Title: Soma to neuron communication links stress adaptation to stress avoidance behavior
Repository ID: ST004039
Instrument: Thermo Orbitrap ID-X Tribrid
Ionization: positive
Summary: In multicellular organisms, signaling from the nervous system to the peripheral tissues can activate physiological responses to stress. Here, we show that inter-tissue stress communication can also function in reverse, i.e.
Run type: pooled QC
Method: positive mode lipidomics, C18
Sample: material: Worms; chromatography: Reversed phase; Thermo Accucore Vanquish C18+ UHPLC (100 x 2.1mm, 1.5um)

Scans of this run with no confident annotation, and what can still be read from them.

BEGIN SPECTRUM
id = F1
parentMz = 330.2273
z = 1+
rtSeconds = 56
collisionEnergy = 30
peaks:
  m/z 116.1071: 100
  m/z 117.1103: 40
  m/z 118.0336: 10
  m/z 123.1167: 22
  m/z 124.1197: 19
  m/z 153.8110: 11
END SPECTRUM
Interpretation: Ion formula probably C17H32NO5+. (p = 0.84).
Annotated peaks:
  123.1167 C9H15+
  116.1071 C6H14NO+

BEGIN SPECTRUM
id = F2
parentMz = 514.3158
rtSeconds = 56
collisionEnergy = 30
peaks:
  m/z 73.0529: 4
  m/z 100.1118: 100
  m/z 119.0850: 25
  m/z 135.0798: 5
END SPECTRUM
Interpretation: Ion formula probably C30H44NO6+. This scan alone may not settle the call. (p = 0.71).
Annotated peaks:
  135.0798 C9H11O+
  119.0850 C9H11+
  100.1118 C6H14N+

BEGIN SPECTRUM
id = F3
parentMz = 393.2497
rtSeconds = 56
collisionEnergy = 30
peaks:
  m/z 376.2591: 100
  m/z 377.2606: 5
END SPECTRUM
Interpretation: Ion formula C20H33N4O4+; adduct and structure open. This scan alone may not settle the call. Some main peaks are unassigned, so the spectrum may be mixed. The spectrum may be mixed.

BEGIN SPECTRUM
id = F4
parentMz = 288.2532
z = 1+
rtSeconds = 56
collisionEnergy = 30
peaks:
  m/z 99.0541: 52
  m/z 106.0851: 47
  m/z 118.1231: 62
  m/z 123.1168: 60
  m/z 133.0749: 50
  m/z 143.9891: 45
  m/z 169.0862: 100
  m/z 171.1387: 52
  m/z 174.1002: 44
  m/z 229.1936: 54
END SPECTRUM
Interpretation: Ion formula probably C16H34NO3+. Some main peaks are unassigned, so the spectrum may be mixed.

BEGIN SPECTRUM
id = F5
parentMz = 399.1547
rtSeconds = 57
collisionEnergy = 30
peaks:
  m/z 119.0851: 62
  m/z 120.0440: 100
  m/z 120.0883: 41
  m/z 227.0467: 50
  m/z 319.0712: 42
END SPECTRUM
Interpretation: [M+H]+ of C21H22N2O6; best candidate, uncertain: Nc1ccccc1C(=O)OCC1OC(n2ccc3ccccc32)C(O)C(O)C1O. This scan alone may not settle the call. (p = 0.59) The spectrum may be mixed.
Annotated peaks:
  319.0712 C18H11N2O4+ (C3H12O2 lost)
  120.0440 C7H6NO+
  119.0851 C9H11+
Possible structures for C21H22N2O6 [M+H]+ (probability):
  Nc1ccccc1C(=O)OCC1OC(n2ccc3ccccc32)C(O)C(O)C1O, p=0.59
  something else, p=0.41

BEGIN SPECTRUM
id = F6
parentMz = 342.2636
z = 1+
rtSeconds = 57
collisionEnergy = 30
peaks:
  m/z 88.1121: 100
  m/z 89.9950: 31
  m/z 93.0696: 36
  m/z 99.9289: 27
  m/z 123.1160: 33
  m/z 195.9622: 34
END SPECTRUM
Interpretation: Ion formula probably C19H36NO4+. (p = 0.65).
Annotated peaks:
  123.1160 C9H15+
  93.0696 C7H9+
  88.1121 C5H14N+

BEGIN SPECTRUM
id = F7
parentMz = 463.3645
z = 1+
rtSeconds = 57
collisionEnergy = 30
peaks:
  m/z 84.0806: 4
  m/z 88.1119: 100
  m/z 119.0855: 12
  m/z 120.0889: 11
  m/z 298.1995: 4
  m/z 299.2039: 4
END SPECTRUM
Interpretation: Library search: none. Formula candidates: C26H47N4O3+ 0.74. The first would be C26H46N4O3 as [M+H]+. Assuming C26H47N4O3+: assigned ions: 119.0855 C9H11+, 88.1119 C5H14N+, 84.0806 C5H10N+.

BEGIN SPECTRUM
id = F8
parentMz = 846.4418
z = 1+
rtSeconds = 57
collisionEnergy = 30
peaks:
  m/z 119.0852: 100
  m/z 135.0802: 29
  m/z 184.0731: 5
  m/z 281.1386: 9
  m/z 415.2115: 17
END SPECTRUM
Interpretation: Ion formula probably C48H64NO12+. Another ion of the same compound would help confirm this. (p = 0.71).
Annotated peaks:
  415.2115 C24H31O6+
  281.1386 C15H21O5+
  135.0802 C9H11O+
  119.0852 C9H11+

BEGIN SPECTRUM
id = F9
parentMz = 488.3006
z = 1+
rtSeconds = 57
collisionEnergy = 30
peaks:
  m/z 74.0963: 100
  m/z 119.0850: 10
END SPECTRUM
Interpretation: Ion formula probably C28H42NO6+. This scan alone may not settle the call. (p = 0.79).
Annotated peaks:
  119.0850 C9H11+
  74.0963 C4H12N+

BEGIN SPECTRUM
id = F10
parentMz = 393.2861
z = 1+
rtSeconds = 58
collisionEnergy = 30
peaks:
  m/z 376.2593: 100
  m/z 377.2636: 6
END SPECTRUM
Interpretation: Ion formula probably C21H37N4O3+. (p = 0.85).
Annotated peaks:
  376.2593 C21H34N3O3+ (NH3 lost)

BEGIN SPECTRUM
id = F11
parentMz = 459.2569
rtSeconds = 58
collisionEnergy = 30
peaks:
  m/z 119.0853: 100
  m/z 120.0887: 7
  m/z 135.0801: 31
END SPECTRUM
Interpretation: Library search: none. No confident formula. Small ions: 135.0801 C9H11O+, 119.0853 C9H11+.

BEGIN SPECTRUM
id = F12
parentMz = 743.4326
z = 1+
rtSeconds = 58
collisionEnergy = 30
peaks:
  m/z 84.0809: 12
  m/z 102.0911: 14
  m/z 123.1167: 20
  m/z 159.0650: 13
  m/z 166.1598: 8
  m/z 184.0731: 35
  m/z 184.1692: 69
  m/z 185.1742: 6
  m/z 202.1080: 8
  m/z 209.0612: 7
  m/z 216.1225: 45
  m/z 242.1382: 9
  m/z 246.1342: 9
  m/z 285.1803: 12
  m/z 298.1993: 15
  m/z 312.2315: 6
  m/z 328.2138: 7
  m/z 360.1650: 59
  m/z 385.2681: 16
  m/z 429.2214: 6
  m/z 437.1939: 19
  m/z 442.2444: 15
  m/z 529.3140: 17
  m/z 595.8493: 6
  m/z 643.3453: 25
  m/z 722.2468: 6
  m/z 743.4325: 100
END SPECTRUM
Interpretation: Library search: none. No confident formula. Small ions: 159.0650 C7H11O4+, 123.1167 C9H15+, 102.0911 C5H12NO+, 84.0809 C5H10N+. Commonly read as 84.0809 (lysine or pipecolate immonium), though other structures fit.

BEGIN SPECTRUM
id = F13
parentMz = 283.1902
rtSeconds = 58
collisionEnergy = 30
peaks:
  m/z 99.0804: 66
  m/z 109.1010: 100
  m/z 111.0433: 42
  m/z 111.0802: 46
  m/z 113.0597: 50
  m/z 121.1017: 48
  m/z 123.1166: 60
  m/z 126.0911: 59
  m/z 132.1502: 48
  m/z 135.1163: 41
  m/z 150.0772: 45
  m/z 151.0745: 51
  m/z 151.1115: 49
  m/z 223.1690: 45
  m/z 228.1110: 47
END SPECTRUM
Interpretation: Ion formula probably C16H27O4+. (p = 0.72).
Annotated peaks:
  223.1690 C14H23O2+ (C2H4O2 lost)
  151.1115 C10H15O+
  151.0745 C9H11O2+
  135.1163 C10H15+
  123.1166 C9H15+
  121.1017 C9H13+
  113.0597 C6H9O2+
  111.0802 C7H11O+
  111.0433 C6H7O2+
  109.1010 C8H13+
  99.0804 C6H11O+

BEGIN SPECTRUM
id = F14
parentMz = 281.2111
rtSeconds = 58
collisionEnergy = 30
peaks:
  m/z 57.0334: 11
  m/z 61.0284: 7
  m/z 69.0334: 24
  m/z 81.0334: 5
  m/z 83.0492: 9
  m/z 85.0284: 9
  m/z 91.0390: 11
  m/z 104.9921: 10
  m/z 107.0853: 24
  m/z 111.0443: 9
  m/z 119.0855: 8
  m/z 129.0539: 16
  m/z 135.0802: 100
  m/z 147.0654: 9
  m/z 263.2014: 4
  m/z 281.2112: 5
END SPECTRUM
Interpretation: Ion formula probably C17H29O3+. (p = 0.74) The spectrum may be mixed.
Annotated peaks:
  281.2112 precursor
  135.0802 C9H11O+
  129.0539 C6H9O3+
  119.0855 C9H11+
  111.0443 C6H7O2+
  107.0853 C8H11+
  91.0390 C3H7O3+
  85.0284 C4H5O2+
  83.0492 C5H7O+
  81.0334 C5H5O+
  69.0334 C4H5O+
  61.0284 C2H5O2+
  57.0334 C3H5O+
Possible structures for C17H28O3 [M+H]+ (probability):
  Dihydropanaxacol, CCCCCCCC(O)C(O)CC#CC#CC(O)CC, p=0.12
  something else, p=0.88

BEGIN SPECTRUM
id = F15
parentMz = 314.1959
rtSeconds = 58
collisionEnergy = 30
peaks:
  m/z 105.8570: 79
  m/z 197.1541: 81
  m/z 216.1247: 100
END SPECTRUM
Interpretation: Ion formula probably C16H28NO5+. This scan alone may not settle the call. The spectrum may be mixed.

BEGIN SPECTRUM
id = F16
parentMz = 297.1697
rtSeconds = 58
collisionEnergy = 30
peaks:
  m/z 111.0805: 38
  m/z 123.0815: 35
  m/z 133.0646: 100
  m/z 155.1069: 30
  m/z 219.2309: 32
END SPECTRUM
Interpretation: Ion formula probably C16H25O5+. Another ion of the same compound would help confirm this. (p = 0.76) The spectrum may be mixed.
Annotated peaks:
  155.1069 C9H15O2+
  133.0646 C9H9O+
  111.0805 C7H11O+

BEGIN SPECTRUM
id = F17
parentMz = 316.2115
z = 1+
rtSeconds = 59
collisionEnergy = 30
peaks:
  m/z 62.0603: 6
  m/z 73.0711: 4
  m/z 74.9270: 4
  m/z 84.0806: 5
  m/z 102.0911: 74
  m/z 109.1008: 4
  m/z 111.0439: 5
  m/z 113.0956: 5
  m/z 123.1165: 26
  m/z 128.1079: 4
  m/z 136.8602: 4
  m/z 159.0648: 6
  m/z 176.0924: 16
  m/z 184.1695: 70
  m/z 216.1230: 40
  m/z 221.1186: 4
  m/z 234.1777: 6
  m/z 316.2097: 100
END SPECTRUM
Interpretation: [M+H]+ of C16H29NO5; a weak lead is COC(=O)CCC(=O)OCCN1C(C)(C)CC(O)CC1(C)C or something close to it. (p = 0.52).
Annotated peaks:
  316.2097 precursor
  216.1230 C10H18NO4+
  184.1695 C11H22NO+
  176.0924 C7H14NO4+
  159.0648 C7H11O4+
  123.1165 C9H15+
  113.0956 C7H13O+
  111.0439 C6H7O2+
  109.1008 C8H13+
  102.0911 C5H12NO+
  84.0806 C5H10N+
  62.0603 C2H8NO+
Possible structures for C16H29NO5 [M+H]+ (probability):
  COC(=O)CCC(=O)OCCN1C(C)(C)CC(O)CC1(C)C, p=0.33
  C=C(CC(=O)OC)OOCCN1C(C)(C)CC(O)CC1(C)C, p=0.13
  CC1(C)CC(O)CC(C)(C)N1CCOC(=O)CCCC(=O)O (in silico), p=0.04
  something else, p=0.50

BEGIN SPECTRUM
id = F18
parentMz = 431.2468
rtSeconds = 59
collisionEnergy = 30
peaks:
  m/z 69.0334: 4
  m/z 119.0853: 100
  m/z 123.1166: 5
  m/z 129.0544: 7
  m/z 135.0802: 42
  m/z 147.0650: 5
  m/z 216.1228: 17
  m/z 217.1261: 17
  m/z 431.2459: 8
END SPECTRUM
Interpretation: [M+H]+ of C21H35NO8, probably COC(=O)CCC(=O)OCCN1C(C)(C)CC(OC(=O)CCC(=O)OC)CC1(C)C. What was isolated is the M+1 isotope of that ion. (p = 0.73)

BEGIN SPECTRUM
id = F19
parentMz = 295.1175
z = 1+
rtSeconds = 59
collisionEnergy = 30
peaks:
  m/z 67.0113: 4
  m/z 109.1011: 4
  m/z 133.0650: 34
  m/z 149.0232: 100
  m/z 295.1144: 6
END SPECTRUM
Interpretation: Ion formula probably C15H19O6+. (p = 0.83).
Annotated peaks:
  295.1144 precursor
  149.0232 C8H5O3+
  133.0650 C9H9O+
  109.1011 C8H13+
